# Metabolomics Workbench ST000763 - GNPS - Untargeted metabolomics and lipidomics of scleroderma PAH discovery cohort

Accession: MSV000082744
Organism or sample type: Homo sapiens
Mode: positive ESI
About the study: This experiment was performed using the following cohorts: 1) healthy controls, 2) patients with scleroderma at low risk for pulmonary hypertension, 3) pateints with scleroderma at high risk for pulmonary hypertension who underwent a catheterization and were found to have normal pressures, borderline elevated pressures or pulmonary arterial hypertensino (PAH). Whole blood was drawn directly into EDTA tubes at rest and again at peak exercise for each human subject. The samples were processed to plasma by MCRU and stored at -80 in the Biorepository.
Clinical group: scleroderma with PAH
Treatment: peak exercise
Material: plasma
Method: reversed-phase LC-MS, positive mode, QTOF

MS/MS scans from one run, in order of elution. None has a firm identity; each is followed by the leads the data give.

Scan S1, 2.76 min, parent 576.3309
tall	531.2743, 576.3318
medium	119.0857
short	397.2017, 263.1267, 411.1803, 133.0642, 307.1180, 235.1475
Mass differences fit C2H7N to 531.2743. Small ions: 119.0857 C9H11+. Formula candidates: C35H46NO6+ 0.25; C28H51NO9P+ 0.19.

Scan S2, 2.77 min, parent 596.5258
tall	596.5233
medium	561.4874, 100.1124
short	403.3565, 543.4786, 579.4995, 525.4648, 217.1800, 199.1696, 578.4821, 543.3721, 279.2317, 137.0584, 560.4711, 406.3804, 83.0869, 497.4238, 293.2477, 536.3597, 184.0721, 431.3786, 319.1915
Tentative composition C36H70NO5+. Another ion of the same compound would help confirm this.
Fragment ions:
  199.1696 = C12H23O2+
  217.1800 = C12H25O3+
  279.2317 = C18H31O2+
  525.4648 = C36H61O2+ loss of H9NO3
  543.4786 = C36H63O3+ loss of 2 H2O + NH3
  561.4874 = C36H65O4+ loss of H2O + NH3
  579.4995 = C36H67O5+ loss of NH3
  596.5233 = C36H70NO5+ (precursor)

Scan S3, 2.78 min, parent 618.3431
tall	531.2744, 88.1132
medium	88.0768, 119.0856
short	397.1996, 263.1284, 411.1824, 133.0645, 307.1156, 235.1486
Small ions: 119.0856 C9H11+, 88.1132 C5H14N+, 88.0768 C4H10NO+. Formula candidates: C37H48NO7+ 0.15.

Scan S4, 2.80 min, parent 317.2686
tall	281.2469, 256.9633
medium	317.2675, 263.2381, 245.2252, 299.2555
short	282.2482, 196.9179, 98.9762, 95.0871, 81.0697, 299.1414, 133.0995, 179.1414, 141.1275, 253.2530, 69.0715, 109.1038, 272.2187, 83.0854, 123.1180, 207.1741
Tentatively 9,10-Dihydroxystearic acid, CCCCCCCCC(O)C(O)CCCCCCCC(=O)O or a related isomer (C18H36O4, [M+H]+). Class: Fatty Acyls.
Structure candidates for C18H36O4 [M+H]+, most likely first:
  9,10-Dihydroxystearic acid, CCCCCCCCC(O)C(O)CCCCCCCC(=O)O, p=0.32
  10,11-dihydroxy stearic acid, CCCCCCCC(O)C(O)CCCCCCCCC(=O)O, p=0.04
  other, p=0.64
Fragment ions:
  81.0697 = C6H9+
  83.0854 = C6H11+
  141.1275 = C9H17O+
  245.2252 = C18H29+ loss of H8O4
  253.2530 = C17H33O+ loss of CH2O2 + H2O
  263.2381 = C18H31O+ loss of 3 H2O
  281.2469 = C18H33O2+ loss of 2 H2O
  317.2675 = C18H37O4+ (precursor)

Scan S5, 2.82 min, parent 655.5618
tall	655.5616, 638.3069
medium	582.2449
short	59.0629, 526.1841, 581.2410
Tentative composition C38H75N2O6+. Another ion of the same compound would help confirm this.

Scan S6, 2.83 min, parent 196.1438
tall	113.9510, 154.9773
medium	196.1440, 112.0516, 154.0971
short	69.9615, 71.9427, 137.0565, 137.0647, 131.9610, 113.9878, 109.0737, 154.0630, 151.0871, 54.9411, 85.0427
Tentative composition C10H18N3O+. Another ion of the same compound would help confirm this. Much of the strong signal is not assigned to this ion.

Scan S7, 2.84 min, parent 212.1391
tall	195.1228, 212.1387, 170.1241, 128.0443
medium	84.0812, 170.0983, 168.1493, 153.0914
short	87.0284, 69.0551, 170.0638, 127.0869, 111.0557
Mass differences fit CO2 to 168.1493. Small ions: 84.0812 C5H10N+.

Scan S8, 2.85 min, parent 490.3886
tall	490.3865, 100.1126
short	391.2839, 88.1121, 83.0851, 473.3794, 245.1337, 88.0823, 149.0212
Ion C30H52NO4+, likely [M+H]+ of C30H51NO4; structure open.
Fragment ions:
  83.0851 = C6H11+
  88.1121 = C5H14N+
  100.1126 = C6H14N+
  391.2839 = C24H39O4+ loss of C6H13N
  490.3865 = C30H52NO4+ (precursor)

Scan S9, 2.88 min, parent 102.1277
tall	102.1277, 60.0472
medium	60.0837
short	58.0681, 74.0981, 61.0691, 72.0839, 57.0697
Tentative composition C6H16N+.

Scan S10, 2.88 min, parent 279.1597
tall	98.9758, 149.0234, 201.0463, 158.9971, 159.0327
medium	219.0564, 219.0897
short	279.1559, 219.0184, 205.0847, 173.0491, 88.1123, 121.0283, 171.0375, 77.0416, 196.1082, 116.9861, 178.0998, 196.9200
Probably not a sample metabolite as such: calcium adduct ion, CaC10H27N2O4+.

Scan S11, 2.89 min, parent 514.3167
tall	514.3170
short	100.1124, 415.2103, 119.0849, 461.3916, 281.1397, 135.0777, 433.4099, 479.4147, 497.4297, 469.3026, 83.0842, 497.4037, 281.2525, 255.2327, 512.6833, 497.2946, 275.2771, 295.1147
Small ions: 119.0849 C9H11+, 100.1124 C6H14N+.

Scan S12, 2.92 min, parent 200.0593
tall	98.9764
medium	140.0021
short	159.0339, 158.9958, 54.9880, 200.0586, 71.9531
Probably not a sample metabolite as such: calcium adduct ion, CaC7H14NO3+.

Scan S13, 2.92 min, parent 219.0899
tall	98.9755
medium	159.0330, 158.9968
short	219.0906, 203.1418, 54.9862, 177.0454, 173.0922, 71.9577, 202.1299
Likely metal adduct ion.

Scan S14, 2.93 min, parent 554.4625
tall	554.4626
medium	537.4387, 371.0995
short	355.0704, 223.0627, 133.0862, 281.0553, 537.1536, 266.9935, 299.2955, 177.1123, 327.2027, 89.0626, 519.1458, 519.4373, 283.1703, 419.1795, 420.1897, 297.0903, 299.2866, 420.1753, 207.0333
Likely siloxane background ion.

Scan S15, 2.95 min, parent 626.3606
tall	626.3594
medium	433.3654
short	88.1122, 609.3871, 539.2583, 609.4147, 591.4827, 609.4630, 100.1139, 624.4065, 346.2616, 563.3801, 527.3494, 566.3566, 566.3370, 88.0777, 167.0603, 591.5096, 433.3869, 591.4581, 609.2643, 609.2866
Mass differences fit C2H4O2 to 566.3370. Small ions: 88.1122 C5H14N+.

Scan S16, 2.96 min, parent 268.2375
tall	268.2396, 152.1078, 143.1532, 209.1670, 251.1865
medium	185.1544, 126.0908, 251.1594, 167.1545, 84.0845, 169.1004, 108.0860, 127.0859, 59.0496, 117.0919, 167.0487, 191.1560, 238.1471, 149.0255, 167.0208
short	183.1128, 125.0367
Small ions: 167.1545 C10H19N2+, 152.1078 C9H14NO+, 143.1532 C8H19N2+, 59.0496 C3H7O+.

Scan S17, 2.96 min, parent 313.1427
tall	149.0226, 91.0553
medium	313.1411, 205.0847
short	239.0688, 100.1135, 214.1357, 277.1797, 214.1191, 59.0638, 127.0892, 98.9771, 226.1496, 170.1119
Likely Benzyl butyl phthalate, CCCCOC(=O)c1ccccc1C(=O)OCc1ccccc1 or a close isomer (C19H20O4, [M+H]+). Class: Benzene and substituted derivatives. A better scan would help confirm this.
Structure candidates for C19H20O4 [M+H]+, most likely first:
  Benzyl butyl phthalate, CCCCOC(=O)c1ccccc1C(=O)OCc1ccccc1, p=0.80
  other, p=0.20
Fragment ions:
  91.0553 = C7H7+
  149.0226 = C8H5O3+
  205.0847 = C12H13O3+
  239.0688 = C15H11O3+ loss of C4H10O
  313.1411 = C19H21O4+ (precursor)

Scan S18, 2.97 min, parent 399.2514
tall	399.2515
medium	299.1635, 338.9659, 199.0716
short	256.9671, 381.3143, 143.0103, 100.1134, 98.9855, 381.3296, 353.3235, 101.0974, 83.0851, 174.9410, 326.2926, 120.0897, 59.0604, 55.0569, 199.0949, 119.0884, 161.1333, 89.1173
[M+H]+ of C18H39O7P, probably Tri(butoxyethyl)phosphate, CCCCOCCOP(=O)(OCCOCCCC)OCCOCCCC.

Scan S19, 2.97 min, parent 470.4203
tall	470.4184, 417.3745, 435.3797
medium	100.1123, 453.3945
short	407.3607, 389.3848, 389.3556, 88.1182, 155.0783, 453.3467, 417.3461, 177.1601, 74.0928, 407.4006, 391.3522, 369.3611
Composition C28H56NO4+; not identified further. A better scan would help confirm this.
Fragment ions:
  100.1123 = C6H14N+
  417.3745 = C28H49O2+ loss of 2 H2O + NH3
  453.3945 = C28H53O4+ loss of NH3
  470.4184 = C28H56NO4+ (precursor)

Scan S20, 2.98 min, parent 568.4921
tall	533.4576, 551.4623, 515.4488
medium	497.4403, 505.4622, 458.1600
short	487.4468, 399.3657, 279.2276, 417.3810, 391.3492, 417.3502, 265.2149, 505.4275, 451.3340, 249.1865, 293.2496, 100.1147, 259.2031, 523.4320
Ion C34H66NO5+, likely [M+NH4]+ of C34H62O5; structure open. A better scan would help confirm this.
Fragment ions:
  505.4622 = C33H61O3+ loss of CH5NO2
  515.4488 = C34H59O3+ loss of 2 H2O + NH3
  533.4576 = C34H61O4+ loss of H2O + NH3

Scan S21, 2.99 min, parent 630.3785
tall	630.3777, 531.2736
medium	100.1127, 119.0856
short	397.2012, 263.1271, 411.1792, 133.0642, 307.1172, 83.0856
Small ions: 119.0856 C9H11+, 100.1127 C6H14N+. Formula candidates: C39H52NO6+ 0.19.

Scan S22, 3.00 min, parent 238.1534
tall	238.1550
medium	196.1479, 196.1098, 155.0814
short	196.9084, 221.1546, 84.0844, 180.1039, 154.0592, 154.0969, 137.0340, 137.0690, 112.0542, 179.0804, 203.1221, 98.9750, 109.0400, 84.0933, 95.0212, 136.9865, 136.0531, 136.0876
Tentative composition C12H20N3O2+. A better scan would help confirm this.
